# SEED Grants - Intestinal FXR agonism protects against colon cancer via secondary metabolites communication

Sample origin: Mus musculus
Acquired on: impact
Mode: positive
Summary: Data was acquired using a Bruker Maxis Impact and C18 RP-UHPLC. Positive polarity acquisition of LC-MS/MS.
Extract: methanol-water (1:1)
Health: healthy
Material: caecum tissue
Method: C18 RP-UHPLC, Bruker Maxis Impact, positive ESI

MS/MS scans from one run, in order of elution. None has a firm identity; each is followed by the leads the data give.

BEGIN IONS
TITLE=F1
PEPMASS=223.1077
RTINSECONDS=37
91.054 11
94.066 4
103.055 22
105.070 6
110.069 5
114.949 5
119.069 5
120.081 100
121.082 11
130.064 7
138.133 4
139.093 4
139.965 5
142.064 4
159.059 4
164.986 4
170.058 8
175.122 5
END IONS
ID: Assigned ions: 120.081 C8H10N+, 103.055 C8H7+, 91.054 C7H7+. Ion C11H15N2O3+, likely [M+H]+ of C11H14N2O3; structure open. Estimated probability 0.79.
Possible structures for C11H14N2O3 [M+H]+ (probability): 0.10 Glycyl-phenylalanine, NCC(=O)NC(Cc1ccccc1)C(=O)O | 0.90 not listed

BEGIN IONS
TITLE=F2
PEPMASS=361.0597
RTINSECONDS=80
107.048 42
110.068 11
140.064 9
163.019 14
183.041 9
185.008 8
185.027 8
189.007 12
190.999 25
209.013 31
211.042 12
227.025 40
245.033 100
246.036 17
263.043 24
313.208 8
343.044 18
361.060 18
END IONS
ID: No confident formula. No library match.

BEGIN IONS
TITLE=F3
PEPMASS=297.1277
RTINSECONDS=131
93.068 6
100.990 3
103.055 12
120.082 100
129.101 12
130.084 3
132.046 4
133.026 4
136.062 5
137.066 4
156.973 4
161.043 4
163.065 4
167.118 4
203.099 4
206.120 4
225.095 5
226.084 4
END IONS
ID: Best ion formula, uncertain: C14H21N2O3S+. A better scan would help confirm this.

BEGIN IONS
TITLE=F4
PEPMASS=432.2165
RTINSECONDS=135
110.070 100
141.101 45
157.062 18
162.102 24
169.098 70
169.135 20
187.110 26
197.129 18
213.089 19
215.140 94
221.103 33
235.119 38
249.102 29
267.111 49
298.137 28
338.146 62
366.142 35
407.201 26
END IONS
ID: Small ions: 162.102 C9H12N3+, 110.070 C5H8N3+. No confident formula. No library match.

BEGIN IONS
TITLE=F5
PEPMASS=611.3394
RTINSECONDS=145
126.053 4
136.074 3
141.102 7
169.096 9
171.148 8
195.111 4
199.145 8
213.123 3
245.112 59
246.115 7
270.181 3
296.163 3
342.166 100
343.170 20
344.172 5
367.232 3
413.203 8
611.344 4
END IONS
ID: No confident formula. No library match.

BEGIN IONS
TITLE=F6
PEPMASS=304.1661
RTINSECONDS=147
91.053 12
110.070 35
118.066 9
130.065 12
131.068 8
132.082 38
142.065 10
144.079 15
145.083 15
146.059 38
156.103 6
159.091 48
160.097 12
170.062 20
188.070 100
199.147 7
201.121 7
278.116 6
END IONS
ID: [M+H]+ of C16H21N3O3; a weak lead is tryptophylvaline, CC(C)C(NC(=O)C(N)Cc1c[nH]c2ccccc12)C(=O)O or something close to it. A better scan would help confirm this. Estimated probability 0.59.
Possible structures for C16H21N3O3 [M+H]+ (probability): 0.59 tryptophylvaline, CC(C)C(NC(=O)C(N)Cc1c[nH]c2ccccc12)C(=O)O | 0.41 not listed

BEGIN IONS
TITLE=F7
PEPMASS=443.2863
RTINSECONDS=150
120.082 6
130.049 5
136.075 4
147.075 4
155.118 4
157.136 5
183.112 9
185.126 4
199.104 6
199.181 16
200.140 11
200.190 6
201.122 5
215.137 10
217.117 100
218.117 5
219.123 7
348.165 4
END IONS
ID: Fragment formulas: 218.117 C13H16NO2+, 217.117 C9H17N2O4+, 199.181 C11H23N2O+, 199.104 C4H15N4O5+, 183.112 C9H15N2O2+, 130.049 C5H8NO3+. Best ion formula, uncertain: C21H39N4O6+. Estimated probability 0.58.

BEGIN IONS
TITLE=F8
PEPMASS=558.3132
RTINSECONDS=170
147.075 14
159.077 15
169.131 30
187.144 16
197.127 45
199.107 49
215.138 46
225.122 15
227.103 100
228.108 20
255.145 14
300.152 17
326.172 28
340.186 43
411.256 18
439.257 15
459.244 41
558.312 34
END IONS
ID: Ion C25H44N5O9+, likely [M+H]+ of C25H43N5O9; structure open. A better scan would help confirm this. Estimated probability 0.92.

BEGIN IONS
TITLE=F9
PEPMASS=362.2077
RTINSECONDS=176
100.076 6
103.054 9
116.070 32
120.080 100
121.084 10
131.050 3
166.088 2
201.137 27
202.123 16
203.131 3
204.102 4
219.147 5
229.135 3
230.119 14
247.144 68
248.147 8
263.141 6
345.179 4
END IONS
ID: Assigned ions: 247.144 C14H19N2O2+, 120.080 C8H10N+. [M+H]+ of C19H27N3O4; a weak lead is Val-Phe-Pro, CC(C)C(N)C(=O)NC(Cc1ccccc1)C(=O)N1CCCC1C(=O)O or something close to it. Estimated probability 0.52.
Possible structures for C19H27N3O4 [M+H]+ (probability): 0.07 Val-Phe-Pro, CC(C)C(N)C(=O)NC(Cc1ccccc1)C(=O)N1CCCC1C(=O)O | 0.05 Phe-Val-Pro, CC(C)C(NC(=O)C(N)Cc1ccccc1)C(=O)N1CCCC1C(=O)O | 0.88 not listed

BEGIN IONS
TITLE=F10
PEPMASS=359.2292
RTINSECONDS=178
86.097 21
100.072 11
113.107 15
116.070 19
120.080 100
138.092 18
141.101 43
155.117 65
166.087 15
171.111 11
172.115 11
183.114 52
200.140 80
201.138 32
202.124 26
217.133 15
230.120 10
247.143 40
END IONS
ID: Best ion formula, uncertain: C16H31N4O5+. A better scan would help confirm this. Estimated probability 0.60.

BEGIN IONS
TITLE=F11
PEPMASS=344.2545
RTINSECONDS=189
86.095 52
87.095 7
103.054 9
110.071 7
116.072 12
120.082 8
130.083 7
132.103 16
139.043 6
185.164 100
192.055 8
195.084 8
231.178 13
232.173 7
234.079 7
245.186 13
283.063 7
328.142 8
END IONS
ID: Fragments: 185.164 C10H21N2O+, 110.071 C5H8N3+, 103.054 C8H7+, 86.095 C5H12N+. Best ion formula, uncertain: C17H34N3O4+. Estimated probability 0.59.
Possible structures for C17H33N3O4 [M+H]+ (probability): 0.23 Val-Ile-Ile, CCC(C)C(NC(=O)C(NC(=O)C(N)C(C)C)C(C)CC)C(=O)O | 0.05 Val-Ile-Leu, CCC(C)C(NC(=O)C(N)C(C)C)C(=O)NC(CC(C)C)C(=O)O | 0.04 Val-Leu-Ile, CCC(C)C(NC(=O)C(CC(C)C)NC(=O)C(N)C(C)C)C(=O)O | 0.03 Ile-Val-Leu, CCC(C)C(N)C(=O)NC(C(=O)NC(CC(C)C)C(=O)O)C(C)C | 0.65 not listed

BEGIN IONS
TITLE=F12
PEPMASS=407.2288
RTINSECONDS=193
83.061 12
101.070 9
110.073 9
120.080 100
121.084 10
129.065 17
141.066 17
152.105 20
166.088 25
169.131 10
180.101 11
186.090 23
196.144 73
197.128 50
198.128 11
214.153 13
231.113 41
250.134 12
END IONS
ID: Fragment formulas: 197.128 C10H17N2O2+, 196.144 C10H18N3O+, 186.090 C12H12NO+, 120.080 C8H10N+. Best ion formula, uncertain: C20H31N4O5+. Estimated probability 0.59.
Possible structures for C20H30N4O5 [M+H]+ (probability): 0.22 Gln-Leu-Phe, CC(C)CC(NC(=O)C(N)CCC(N)=O)C(=O)NC(Cc1ccccc1)C(=O)O | 0.07 Phe-Gln-Leu, CC(C)CC(NC(=O)C(CCC(N)=O)NC(=O)C(N)Cc1ccccc1)C(=O)O | 0.05 Gln-Phe-Leu, CC(C)CC(NC(=O)C(Cc1ccccc1)NC(=O)C(N)CCC(N)=O)C(=O)O | 0.04 Gln-Ile-Phe, CCC(C)C(NC(=O)C(N)CCC(N)=O)C(=O)NC(Cc1ccccc1)C(=O)O | 0.04 Ile-Gln-Phe, CCC(C)C(N)C(=O)NC(CCC(N)=O)C(=O)NC(Cc1ccccc1)C(=O)O | 0.58 not listed

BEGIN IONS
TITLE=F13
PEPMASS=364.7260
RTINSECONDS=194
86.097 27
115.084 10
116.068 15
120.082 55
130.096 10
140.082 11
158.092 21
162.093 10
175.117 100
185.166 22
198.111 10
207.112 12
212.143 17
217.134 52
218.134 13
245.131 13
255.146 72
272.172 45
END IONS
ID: Small ions: 86.097 C5H12N+. No confident formula. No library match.

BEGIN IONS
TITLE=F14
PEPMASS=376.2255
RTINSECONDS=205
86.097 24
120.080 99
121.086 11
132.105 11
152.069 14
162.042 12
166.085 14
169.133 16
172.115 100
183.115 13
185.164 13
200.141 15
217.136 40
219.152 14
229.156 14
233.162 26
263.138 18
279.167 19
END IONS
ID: Ion C17H34N3O4S+, likely [M+H]+ of C17H33N3O4S; structure open. A better scan would help confirm this. Estimated probability 0.71.
Possible structures for C17H33N3O4S [M+H]+ (probability): 0.11 Met-Leu-Leu, CSCCC(N)C(=O)NC(CC(C)C)C(=O)NC(CC(C)C)C(=O)O | 0.09 Met-Ile-Ile, CCC(C)C(NC(=O)C(NC(=O)C(N)CCSC)C(C)CC)C(=O)O | 0.07 Met-Ile-Leu, CCC(C)C(NC(=O)C(N)CCSC)C(=O)NC(CC(C)C)C(=O)O | 0.04 Leu-Met-Leu, CSCCC(NC(=O)C(N)CC(C)C)C(=O)NC(CC(C)C)C(=O)O | 0.03 Met-Leu-Ile, CCC(C)C(NC(=O)C(CC(C)C)NC(=O)C(N)CCSC)C(=O)O | 0.66 not listed

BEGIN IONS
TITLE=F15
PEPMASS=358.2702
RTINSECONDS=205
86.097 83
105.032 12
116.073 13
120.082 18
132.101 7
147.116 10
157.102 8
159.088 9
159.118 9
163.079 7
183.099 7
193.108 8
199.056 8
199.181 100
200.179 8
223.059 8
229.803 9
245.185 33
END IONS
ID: Ion C18H36N3O4+, likely [M+H]+ of C18H35N3O4; structure open. A better scan would help confirm this. Estimated probability 0.80.
Possible structures for C18H35N3O4 [M+H]+ (probability): 0.12 Leu-leu-leu, CC(C)CC(N)C(=O)NC(CC(C)C)C(=O)NC(CC(C)C)C(=O)O | 0.03 Ile-Ile-Ile, CCC(C)C(N)C(=O)NC(C(=O)NC(C(=O)O)C(C)CC)C(C)CC | 0.85 not listed

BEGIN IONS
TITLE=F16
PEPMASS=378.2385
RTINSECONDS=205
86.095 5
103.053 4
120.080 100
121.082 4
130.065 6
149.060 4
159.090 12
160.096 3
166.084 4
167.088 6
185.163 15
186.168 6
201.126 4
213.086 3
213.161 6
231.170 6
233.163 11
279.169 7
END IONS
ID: Assigned ions: 279.169 C15H23N2O3+, 233.163 C14H21N2O+, 231.170 C11H23N2O3+, 130.065 C9H8N+, 120.080 C8H10N+, 103.053 C8H7+. Ion C20H32N3O4+, likely [M+H]+ of C20H31N3O4; structure open. Likely class: Carboxylic acids and derivatives. Estimated probability 0.81.
Possible structures for C20H31N3O4 [M+H]+ (probability): 0.22 Phe-Leu-Val, CC(C)CC(NC(=O)C(N)Cc1ccccc1)C(=O)NC(C(=O)O)C(C)C | 0.14 Phe-Ile-Val, CCC(C)C(NC(=O)C(N)Cc1ccccc1)C(=O)NC(C(=O)O)C(C)C | 0.09 Phe-Val-Ile, CCC(C)C(NC(=O)C(NC(=O)C(N)Cc1ccccc1)C(C)C)C(=O)O | 0.03 Val-Leu-Phe, CC(C)CC(NC(=O)C(N)C(C)C)C(=O)NC(Cc1ccccc1)C(=O)O | 0.52 not listed

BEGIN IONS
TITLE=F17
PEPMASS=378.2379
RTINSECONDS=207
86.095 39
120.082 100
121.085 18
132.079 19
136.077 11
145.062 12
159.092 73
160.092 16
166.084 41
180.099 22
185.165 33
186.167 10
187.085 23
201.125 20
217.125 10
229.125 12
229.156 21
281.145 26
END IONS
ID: Fragment formulas: 185.165 C10H21N2O+, 159.092 C10H11N2+. Best ion formula, uncertain: C20H32N3O4+.

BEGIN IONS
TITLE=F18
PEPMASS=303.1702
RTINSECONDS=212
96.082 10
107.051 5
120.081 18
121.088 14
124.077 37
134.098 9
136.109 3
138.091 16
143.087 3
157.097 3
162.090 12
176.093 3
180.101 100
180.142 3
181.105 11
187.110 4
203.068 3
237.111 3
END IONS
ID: Ion C17H23N2O3+, likely [M+H]+ of C17H22N2O3; structure open. A better scan would help confirm this. Estimated probability 0.84.

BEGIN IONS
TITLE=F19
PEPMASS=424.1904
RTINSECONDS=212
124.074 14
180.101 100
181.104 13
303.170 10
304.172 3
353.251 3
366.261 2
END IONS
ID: Best ion formula, uncertain: C20H30N3O5S+. A better scan would help confirm this. Estimated probability 0.74.

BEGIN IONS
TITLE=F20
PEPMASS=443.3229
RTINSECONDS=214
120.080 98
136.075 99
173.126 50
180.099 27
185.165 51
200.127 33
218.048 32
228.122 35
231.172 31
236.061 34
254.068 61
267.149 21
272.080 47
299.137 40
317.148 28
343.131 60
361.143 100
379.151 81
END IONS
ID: Best ion formula, uncertain: C22H43N4O5+. The call may need more than this one scan.

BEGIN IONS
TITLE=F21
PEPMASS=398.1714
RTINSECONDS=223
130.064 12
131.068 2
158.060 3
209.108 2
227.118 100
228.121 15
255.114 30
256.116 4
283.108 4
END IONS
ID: Peaks explained: 227.118 C14H15N2O+, 130.064 C9H8N+. Ion C21H24N3O5+, likely [M+H]+ of C21H23N3O5; structure open. Estimated probability 0.83.
Possible structures for C21H23N3O5 [M+H]+ (probability): 0.21 O=C(Cc1c[nH]c2ccccc12)C(=O)N1CCCC1C(=O)N1CCCC1C(=O)O (in silico) | 0.79 not listed

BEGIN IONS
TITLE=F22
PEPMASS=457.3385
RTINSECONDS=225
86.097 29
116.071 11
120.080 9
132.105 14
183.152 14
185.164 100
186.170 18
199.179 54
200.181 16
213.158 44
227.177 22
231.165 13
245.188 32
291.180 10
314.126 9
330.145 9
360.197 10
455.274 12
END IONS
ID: Assigned ions: 213.158 C11H21N2O2+, 199.179 C11H23N2O+, 185.164 C10H21N2O+, 120.080 C8H10N+, 116.071 C5H10NO2+, 86.097 C5H12N+. Best ion formula, uncertain: C23H45N4O5+. Estimated probability 0.54.

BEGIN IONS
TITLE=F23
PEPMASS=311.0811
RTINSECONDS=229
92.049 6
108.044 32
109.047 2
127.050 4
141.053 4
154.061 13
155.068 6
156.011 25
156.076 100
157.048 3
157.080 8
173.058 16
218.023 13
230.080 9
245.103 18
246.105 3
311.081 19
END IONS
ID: Fragment formulas: 156.076 C6H10N3O2+, 156.011 C6H6NO2S+, 108.044 C6H6NO+. [M+H]+ of C12H14N4O4S, probably Sulfadimethoxine, COc1cc(NS(=O)(=O)c2ccc(N)cc2)nc(OC)n1. Likely class: Benzene and substituted derivatives. Estimated probability 0.78.
Possible structures for C12H14N4O4S [M+H]+ (probability): 0.78 Sulfadimethoxine, COc1cc(NS(=O)(=O)c2ccc(N)cc2)nc(OC)n1 | 0.09 sulphamoprine, COc1cc(OC)nc(NS(=O)(=O)c2ccc(N)cc2)n1 | 0.05 Sulfadoxine, COc1ncnc(NS(=O)(=O)c2ccc(N)cc2)c1OC | 0.08 not listed

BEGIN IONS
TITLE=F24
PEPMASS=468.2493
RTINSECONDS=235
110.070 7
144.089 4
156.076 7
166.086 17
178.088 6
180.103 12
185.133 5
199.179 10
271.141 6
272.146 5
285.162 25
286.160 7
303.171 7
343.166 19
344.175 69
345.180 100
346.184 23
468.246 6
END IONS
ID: Fragment formulas: 345.180 C19H25N2O4+, 285.162 C22H21+, 199.179 C11H23N2O+, 166.086 C9H12NO2+, 156.076 C6H10N3O2+. Best ion formula, uncertain: C26H34N3O5+. Estimated probability 0.59.
Possible structures for C26H33N3O5 [M+H]+ (probability): 0.38 CCCN1C(=O)C2C(C(=O)Nc3ccc(OC)cc3)C3C=CC2(O3)C1C(=O)NC1CCCCC1 | 0.10 CCCN1C(=O)C2C(C(=O)Nc3cccc(OC)c3)C3C=CC2(O3)C1C(=O)NC1CCCCC1 | 0.52 not listed

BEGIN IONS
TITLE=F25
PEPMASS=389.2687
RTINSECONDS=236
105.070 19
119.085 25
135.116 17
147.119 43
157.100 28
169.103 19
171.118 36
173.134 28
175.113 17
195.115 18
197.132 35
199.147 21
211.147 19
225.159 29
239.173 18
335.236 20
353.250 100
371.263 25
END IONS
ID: Precursor loses 3 H2O to 335.236. Fragment formulas: 335.236 C24H31O+, 199.147 C15H19+, 197.132 C15H17+, 157.100 C12H13+, 119.085 C9H11+, 105.070 C8H9+. Ion C24H37O4+, likely [M+H]+ of C24H36O4; structure open.
